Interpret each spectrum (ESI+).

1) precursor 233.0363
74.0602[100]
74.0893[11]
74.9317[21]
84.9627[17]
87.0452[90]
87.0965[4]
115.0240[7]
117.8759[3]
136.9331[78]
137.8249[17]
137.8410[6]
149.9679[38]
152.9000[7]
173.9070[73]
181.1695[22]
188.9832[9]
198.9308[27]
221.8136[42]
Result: Reads as inorganic or metal-containing ion. Confidence 0.65. Eluted at 279 s.

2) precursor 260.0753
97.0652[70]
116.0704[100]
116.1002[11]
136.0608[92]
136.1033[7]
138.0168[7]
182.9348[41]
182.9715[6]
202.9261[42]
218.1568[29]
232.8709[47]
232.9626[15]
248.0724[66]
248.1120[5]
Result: Low-mass fragments fit 116.0704 C5H10NO2+, 97.0652 C6H9O+. Candidate ion formulas, none certain: C10H14NO7+ (36% of fragment height). Eluted at 285 s.

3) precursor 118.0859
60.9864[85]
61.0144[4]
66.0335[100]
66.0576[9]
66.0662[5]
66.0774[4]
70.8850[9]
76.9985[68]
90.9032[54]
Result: Ion formula C5H12NO2+; adduct and structure open. Much of the strong signal is not assigned to this ion. Eluted at 301 s.

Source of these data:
Source: Homo sapiens
Acquired on: 6540 Q-TOF LC/MS
Preparation in this study: Intracellular metabolites extracted with cold acetonitrile/water and methanol:ACN:water; HSS T3 C18 reversed-phase UPLC, Agilent 6540 Q-TOF, positive mode, data-dependent MS/MS.
Time: 16 h
Material: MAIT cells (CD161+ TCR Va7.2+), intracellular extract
Treatment: IL-12/IL-18 cytokines
Study: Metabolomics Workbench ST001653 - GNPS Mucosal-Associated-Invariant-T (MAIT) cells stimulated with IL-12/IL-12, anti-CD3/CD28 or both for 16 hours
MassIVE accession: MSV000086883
